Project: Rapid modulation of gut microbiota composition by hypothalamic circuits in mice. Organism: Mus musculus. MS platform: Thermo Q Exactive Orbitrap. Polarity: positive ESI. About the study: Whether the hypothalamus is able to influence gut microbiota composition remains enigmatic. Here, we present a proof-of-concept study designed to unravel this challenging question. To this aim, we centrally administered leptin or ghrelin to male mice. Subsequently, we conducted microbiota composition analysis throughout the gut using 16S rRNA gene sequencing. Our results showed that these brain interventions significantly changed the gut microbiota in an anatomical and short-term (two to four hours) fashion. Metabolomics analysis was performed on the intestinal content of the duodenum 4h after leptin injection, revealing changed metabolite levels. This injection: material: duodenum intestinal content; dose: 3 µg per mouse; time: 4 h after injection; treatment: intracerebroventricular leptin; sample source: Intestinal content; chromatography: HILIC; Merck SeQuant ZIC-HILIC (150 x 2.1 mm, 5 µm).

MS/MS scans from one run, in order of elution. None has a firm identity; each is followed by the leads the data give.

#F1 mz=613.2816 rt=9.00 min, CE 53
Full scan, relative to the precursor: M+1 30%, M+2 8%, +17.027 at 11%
126.0221 999 C2H8NO3S+ | 533.3260 902 C26H49N2O7S+ (SO3 lost) | 498.2887 704 | 613.2830 694 C26H49N2O10S2+ precursor | 91.0543 685 C7H7+ | 105.0700 657 C8H9+ | 79.0543 366 C6H7+ | 119.0857 310 C9H11+ | 67.0545 304 C5H7+ | 128.0622 302 C10H8+• | 81.0700 300 C6H9+ | 209.1327 272 | 516.2993 269 C26H46NO7S+ (H3NO3S lost) | 129.0701 267 C10H9+
Interpretation: Best ion formula, uncertain: C26H49N2O10S2+. This spectrum alone may not be enough to confirm it. (p = 0.71).
Ranked candidates for C26H45NO10S2 [M+NH4]+: 3-Sulfocholyltaurine, CC(CCC(=O)NCCS(=O)(=O)O)C1CCC2C3C(O)CC4CC(OS(=O)(=O)O)CCC4(C)C3CC(O)C12C: 0.10; CC(CCC(=O)NCCS(=O)(=O)O)C1CCC2C3C(OS(=O)(=O)O)CC4CC(O)CCC4(C)C3CC(O)C12C: 0.05; CC(CCC(=O)NCCS(=O)(=O)O)C1CCC2C3C(OS(=O)(=O)O)C(O)C4CC(O)CCC4(C)C3CCC12C: 0.03; other: 0.82

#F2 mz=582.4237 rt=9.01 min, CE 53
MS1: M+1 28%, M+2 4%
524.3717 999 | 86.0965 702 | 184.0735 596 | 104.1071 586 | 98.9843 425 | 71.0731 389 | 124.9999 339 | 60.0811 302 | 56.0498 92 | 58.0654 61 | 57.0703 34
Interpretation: Fragments with one fitting formula: 104.1071 C5H14NO+, 86.0965 C5H12N+, 60.0811 C3H10N+, 58.0654 C3H8N+, 56.0498 C3H6N+.

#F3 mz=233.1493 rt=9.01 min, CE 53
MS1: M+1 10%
74.0602 999 C3H8NO+ (C7H13NO3 lost) | 56.0499 368 C3H6N+ (C7H15NO4 lost) | 233.1500 274 C10H21N2O4+ precursor | 86.0965 270 C5H12N+ (C5H9NO4 lost) | 132.1021 161 C6H14NO2+ (C4H7NO2 lost) | 187.1441 135 C9H19N2O2+ (CH2O2 lost) | 57.0339 72 C3H5O+ (C7H16N2O3 lost) | 92.0034 72 | 215.1399 66 C10H19N2O3+ (H2O lost) | 75.0441 49 C3H7O2+ (C7H14N2O2 lost) | 84.0444 33
Interpretation: Ion C10H21N2O4+, likely [M+H]+ of C10H20N2O4; structure open. (p = 0.99).
Ranked candidates for C10H20N2O4 [M+H]+: Threonylleucine, CC(C)CC(NC(=O)C(N)C(C)O)C(=O)O: 0.30; Thr-Ile, CCC(C)C(NC(=O)C(N)C(C)O)C(=O)O: 0.10; other: 0.60

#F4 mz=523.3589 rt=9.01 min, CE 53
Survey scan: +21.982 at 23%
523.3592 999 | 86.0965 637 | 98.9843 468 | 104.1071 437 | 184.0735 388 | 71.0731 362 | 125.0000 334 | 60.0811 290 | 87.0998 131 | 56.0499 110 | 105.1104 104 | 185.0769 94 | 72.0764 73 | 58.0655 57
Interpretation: Ion formula C26H53NO7P+; adduct and structure open. What was isolated is the M+1 isotope of that ion. (p = 0.98)

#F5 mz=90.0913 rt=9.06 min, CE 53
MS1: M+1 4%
72.0809 999 C4H10N+ (H2O lost) | 90.0915 570 C4H12NO+ precursor | 70.0653 106 | 57.0577 31
Interpretation: [M+H]+ of C4H11NO, probably Dimethylethanolamine, CN(C)CCO. (p = 0.77).
Ranked candidates for C4H11NO [M+H]+: Dimethylethanolamine, CN(C)CCO: 0.77; other: 0.23

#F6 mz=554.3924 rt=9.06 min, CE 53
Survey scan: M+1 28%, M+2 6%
496.3403 999 C24H51NO7P+ (C2H6N2 lost) | 86.0965 630 C5H12N+ | 104.1071 595 C5H14NO+ | 184.0735 534 C5H15NO4P+ | 98.9843 352 H4O4P+ | 71.0731 343 | 125.0000 312 C2H6O4P+ | 60.0811 263 C3H10N+ | 56.0499 90 C3H6N+ | 58.0655 52 C3H8N+ | 57.0703 40
Interpretation: Best ion formula, uncertain: C26H57N3O7P+. (p = 0.72)

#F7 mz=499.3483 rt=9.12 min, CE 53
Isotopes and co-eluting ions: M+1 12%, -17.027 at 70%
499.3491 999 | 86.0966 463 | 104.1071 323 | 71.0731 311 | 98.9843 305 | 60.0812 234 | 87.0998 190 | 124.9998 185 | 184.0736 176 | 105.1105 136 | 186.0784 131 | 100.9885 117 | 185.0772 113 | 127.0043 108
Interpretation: Fragments with one fitting formula: 104.1071 C5H14NO+, 86.0966 C5H12N+, 60.0812 C3H10N+.

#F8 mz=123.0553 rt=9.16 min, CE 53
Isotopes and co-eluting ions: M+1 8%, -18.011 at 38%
123.0554 999 C6H7N2O+ precursor | 80.0495 405 C5H6N+ (HNCO lost) | 96.0444 157 C5H6NO+ (HCN lost) | 53.0389 58 C4H5+ (C2H2N2O lost) | 95.0605 49 C5H7N2+ (CO lost) | 78.0337 22 C5H4N+ (CH3NO lost) | 92.0048 18 | 51.0410 15
Interpretation: Likely Nicotinamide, NC(=O)c1cccnc1 or a close isomer (C6H6N2O, [M+H]+). Class: Pyridines and derivatives. (p = 0.77).
Ranked candidates for C6H6N2O [M+H]+: Nicotinamide, NC(=O)c1cccnc1: 0.46; other: 0.54

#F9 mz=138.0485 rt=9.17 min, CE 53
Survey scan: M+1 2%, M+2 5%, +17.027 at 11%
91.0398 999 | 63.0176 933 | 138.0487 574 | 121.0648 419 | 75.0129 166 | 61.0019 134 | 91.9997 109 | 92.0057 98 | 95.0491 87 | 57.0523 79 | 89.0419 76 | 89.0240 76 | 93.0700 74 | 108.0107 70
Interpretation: Precursor loses C2H5NO2 to 63.0176. Fragments with one fitting formula: 93.0700 C7H9+.

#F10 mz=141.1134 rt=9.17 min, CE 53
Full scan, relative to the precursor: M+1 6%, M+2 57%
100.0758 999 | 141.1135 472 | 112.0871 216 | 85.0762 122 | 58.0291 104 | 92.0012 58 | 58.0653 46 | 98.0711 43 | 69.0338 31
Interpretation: Ion formula C6H13N4+; adduct and structure open.

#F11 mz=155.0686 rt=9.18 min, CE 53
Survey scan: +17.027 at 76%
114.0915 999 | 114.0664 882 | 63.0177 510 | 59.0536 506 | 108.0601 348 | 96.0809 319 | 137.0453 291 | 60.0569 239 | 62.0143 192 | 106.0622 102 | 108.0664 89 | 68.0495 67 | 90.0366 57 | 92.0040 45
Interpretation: Fragments with one fitting formula: 114.0664 C4H8N3O+.

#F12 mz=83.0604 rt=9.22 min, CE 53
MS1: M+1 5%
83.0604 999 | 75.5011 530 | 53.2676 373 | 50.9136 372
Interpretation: Ion formula C4H7N2+; adduct and structure open. This scan alone may not settle the call. Much of the strong signal is not assigned to this ion.

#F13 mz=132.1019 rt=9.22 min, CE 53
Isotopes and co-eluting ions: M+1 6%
86.0965 999 C5H12N+ (CH2O2 lost) | 114.0915 161 C6H12NO+ (H2O lost) | 69.0701 112 C5H9+ (CH5NO2 lost) | 96.0809 79 C6H10N+ (2 H2O lost) | 132.1019 32 C6H14NO2+ precursor
Interpretation: [M+H]+ of C6H13NO2; a weak lead is Isoleucine, CCC(C)C(N)C(=O)O or something close to it. Class: Carboxylic acids and derivatives. (p = 0.52).
Ranked candidates for C6H13NO2 [M+H]+: Isoleucine, CCC(C)C(N)C(=O)O: 0.26; Leucine, CC(C)CC(N)C(=O)O: 0.09; Norleucine, CCCCC(N)C(=O)O: 0.03; other: 0.62

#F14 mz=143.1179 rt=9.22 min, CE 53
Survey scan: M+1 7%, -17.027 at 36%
126.0915 999 C7H12NO+ (NH3 lost) | 98.0602 509 C5H8NO+ (C2H7N lost) | 70.0653 228 C4H8N+ pyrrolinium (proline/pyrrolidine immonium) | 69.0337 105 C4H5O+ (C3H10N2 lost) | 143.1182 57 C7H15N2O+ precursor | 92.0037 31 | 102.0551 30
Interpretation: [M+H]+ of C7H14N2O, probably 1-(3-aminopropyl)pyrrolidin-2-one, NCCCN1CCCC1=O. (p = 0.77).
Ranked candidates for C7H14N2O [M+H]+: 1-(3-aminopropyl)pyrrolidin-2-one, NCCCN1CCCC1=O: 0.77; other: 0.23

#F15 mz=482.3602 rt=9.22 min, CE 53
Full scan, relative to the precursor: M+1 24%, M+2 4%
482.3621 999 C24H53NO6P+ precursor | 104.1071 819 C5H14NO+ | 86.0965 702 C5H12N+ | 98.9843 460 H4O4P+ | 71.0731 430 | 125.0000 367 C2H6O4P+ | 60.0811 362 C3H10N+ | 184.0734 211 C5H15NO4P+ | 56.0499 134 C3H6N+ | 58.0655 77 C3H8N+ | 57.0703 36 C4H9+
Interpretation: Ion C24H53NO6P+, likely [M+H]+ of C24H52NO6P; structure open. (p = 0.82)

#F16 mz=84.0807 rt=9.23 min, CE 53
84.0808 999 C5H10N+ precursor | 56.0498 330 C3H6N+ (C2H4 lost) | 79.0975 84 | 69.8991 68
Interpretation: Ion C5H10N+, likely [M+H]+ of C5H9N; structure open. (p = 0.81) The spectrum may be mixed.
Ranked candidates for C5H9N [M+H]+: Pentanenitrile, CCCCC#N: 0.33; 2-Methylbutyronitrile, CCC(C)C#N: 0.04; other: 0.63

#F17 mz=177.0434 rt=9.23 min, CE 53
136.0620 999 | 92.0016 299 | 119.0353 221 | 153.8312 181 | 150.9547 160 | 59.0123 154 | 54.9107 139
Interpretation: Unknown.

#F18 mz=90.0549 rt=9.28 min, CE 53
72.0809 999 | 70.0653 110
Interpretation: Ion formula C3H8NO2+; adduct and structure open. Much of the strong signal is not assigned to this ion. The spectrum may be mixed.

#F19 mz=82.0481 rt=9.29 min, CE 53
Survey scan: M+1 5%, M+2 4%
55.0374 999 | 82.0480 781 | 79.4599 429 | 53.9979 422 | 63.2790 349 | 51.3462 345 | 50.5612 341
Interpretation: Ion formula C4H5N2+; adduct and structure open. What was isolated is the M+1 isotope of that ion.

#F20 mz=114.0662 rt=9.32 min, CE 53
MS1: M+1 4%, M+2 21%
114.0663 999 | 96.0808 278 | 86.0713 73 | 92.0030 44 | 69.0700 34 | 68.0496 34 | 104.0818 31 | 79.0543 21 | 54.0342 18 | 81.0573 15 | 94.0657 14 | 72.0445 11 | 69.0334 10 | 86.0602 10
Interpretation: Ion formula C4H8N3O+; adduct and structure open.

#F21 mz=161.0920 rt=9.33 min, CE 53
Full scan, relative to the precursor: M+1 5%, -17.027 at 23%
84.0445 999 C4H6NO+ (C2H7NO2 lost) | 144.0657 363 C6H10NO3+ (NH3 lost) | 56.0499 139 C3H6N+ (C3H7NO3 lost) | 116.0708 57 C5H10NO2+ (CH3NO lost) | 60.0447 50 C2H6NO+ (C4H7NO2 lost) | 120.0808 35
Interpretation: Tentatively Methyl 2,5-diamino-5-oxopentanoate, COC(=O)C(N)CCC(N)=O (C6H12N2O3, [M+H]+). (p = 0.63).
Ranked candidates for C6H12N2O3 [M+H]+: Methyl 2,5-diamino-5-oxopentanoate, COC(=O)C(N)CCC(N)=O: 0.63; other: 0.37

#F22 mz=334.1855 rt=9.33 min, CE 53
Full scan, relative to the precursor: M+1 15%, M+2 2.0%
85.0285 999 C4H5O2+ | 334.1861 998 C15H28NO7+ precursor | 109.0650 233 C7H9O+ | 137.0599 226 C8H9O2+ (C7H19NO5 lost) | 81.0700 220 C6H9+ | 67.0544 126 C5H7+ | 60.0812 125 C3H10N+ | 79.0543 115 C6H7+ | 84.0808 63 C5H10N+ | 57.0339 59 C3H5O+ | 127.0755 33 | 91.0543 31
Interpretation: Tentatively the lipid CAR 8:1;O3 (C15H27NO7, [M+H]+). (p = 0.87)

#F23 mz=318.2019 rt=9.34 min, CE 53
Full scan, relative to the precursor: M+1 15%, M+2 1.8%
72.0809 999 C4H10N+ | 86.0965 710 C5H12N+ | 70.0653 605 C4H8N+ | 213.1600 379 C11H21N2O2+ (C3H7NO3 lost) | 55.0547 256 C4H7+ | 185.1651 200 C10H21N2O+ (C4H7NO4 lost) | 199.1447 126 C10H19N2O2+ (C4H9NO3 lost) | 69.0701 122 C5H9+ | 318.1985 78 | 171.1492 66 C9H19N2O+ (C5H9NO4 lost) | 300.1922 53 C14H26N3O4+ (H2O lost) | 56.0498 46 C3H6N+ | 57.0576 43 | 92.0013 41
Interpretation: [M+H]+ of C14H27N3O5; a weak lead is Ile-Ser-Val, CCC(C)C(N)C(=O)NC(CO)C(=O)NC(C(=O)O)C(C)C or something close to it. (p = 0.51)

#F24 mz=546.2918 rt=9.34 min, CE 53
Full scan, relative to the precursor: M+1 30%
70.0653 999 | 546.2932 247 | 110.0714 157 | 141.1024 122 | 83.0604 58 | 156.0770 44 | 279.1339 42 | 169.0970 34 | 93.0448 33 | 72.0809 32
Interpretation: Ranked ion formulas (unconfirmed): C27H40N5O7+, score 0.40. Fragments with one fitting formula: 141.1024 C7H13N2O+, 110.0714 C5H8N3+, 83.0604 C4H7N2+, 70.0653 C4H8N+.

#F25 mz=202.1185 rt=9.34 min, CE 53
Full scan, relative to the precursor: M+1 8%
71.0605 999 C3H7N2+ (C5H9NO3 lost) | 70.0653 996 C4H8N+ (C4H8N2O3 lost) | 202.1188 899 C8H16N3O3+ precursor | 71.0493 303 C4H7O+ (C4H9N3O2 lost) | 84.0444 140 C4H6NO+ (C4H10N2O2 lost) | 144.0658 97 C6H10NO3+ (C2H6N2 lost) | 88.0759 85 C4H10NO+ (C4H6N2O2 lost) | 88.0868 81 C3H10N3+ (C5H6O3 lost) | 92.0024 65 | 158.1289 61 C7H16N3O+ (CO2 lost) | 55.0294 53 C2H3N2+ (C6H13NO3 lost) | 69.0337 53 C4H5O+ (C4H11N3O2 lost) | 57.0450 43 C2H5N2+ (C6H11NO3 lost) | 161.0930 41 C6H13N2O3+ (C2H3N lost)
Interpretation: Tentatively 2-Oxo-5-(3,3-dimethylguanidine-1-yl)pentanoic acid, CN(C)C(N)=NCCCC(=O)C(=O)O (C8H15N3O3, [M+H]+). (p = 0.59).
Ranked candidates for C8H15N3O3 [M+H]+: 2-Oxo-5-(3,3-dimethylguanidine-1-yl)pentanoic acid, CN(C)C(N)=NCCCC(=O)C(=O)O: 0.59; 5-(3,3'-dimethylguanidino)-2-oxopentanoate, CN=C(NC)NCCCC(=O)C(=O)O: 0.33; other: 0.08

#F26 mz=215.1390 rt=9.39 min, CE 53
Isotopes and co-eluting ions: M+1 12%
116.0707 999 C5H10NO2+ (C5H9NO lost) | 72.0809 821 C4H10N+ (C6H9NO3 lost) | 70.0653 797 C4H8N+ (C6H11NO3 lost) | 55.0546 276 C4H7+ (C6H12N2O3 lost) | 215.1396 181 C10H19N2O3+ precursor | 57.0576 74 | 56.0500 32
Interpretation: [M+H]+ of C10H18N2O3; a weak lead is Valylproline, CC(C)C(N)C(=O)N1CCCC1C(=O)O or something close to it. (p = 0.61).
Ranked candidates for C10H18N2O3 [M+H]+: Valylproline, CC(C)C(N)C(=O)N1CCCC1C(=O)O: 0.61; other: 0.39

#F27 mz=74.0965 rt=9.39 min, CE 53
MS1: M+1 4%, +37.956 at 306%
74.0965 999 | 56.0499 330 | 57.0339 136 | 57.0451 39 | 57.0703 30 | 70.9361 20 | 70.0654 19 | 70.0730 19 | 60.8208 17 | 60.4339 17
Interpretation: Best ion formula, uncertain: C4H12N+.

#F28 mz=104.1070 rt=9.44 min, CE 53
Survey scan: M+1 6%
104.1071 999 C5H14NO+ precursor | 60.0812 311 C3H10N+ (C2H4O lost) | 58.0655 112 C3H8N+ (C2H6O lost) | 59.0733 17
Interpretation: Tentatively Choline, C[N+](C)(C)CCO (C5H14NO, [M]+). (p = 0.66).
Ranked candidates for C5H14NO [M]+: Choline, C[N+](C)(C)CCO: 0.66; other: 0.34

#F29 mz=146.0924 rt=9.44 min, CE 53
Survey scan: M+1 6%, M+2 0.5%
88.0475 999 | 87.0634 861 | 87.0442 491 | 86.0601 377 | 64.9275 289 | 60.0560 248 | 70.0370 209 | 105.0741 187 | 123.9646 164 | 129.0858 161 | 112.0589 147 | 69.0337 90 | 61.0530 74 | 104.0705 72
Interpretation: Ion C5H12N3O2+, likely [M+H]+ of C5H11N3O2; structure open. Much of the strong signal is not assigned to this ion.
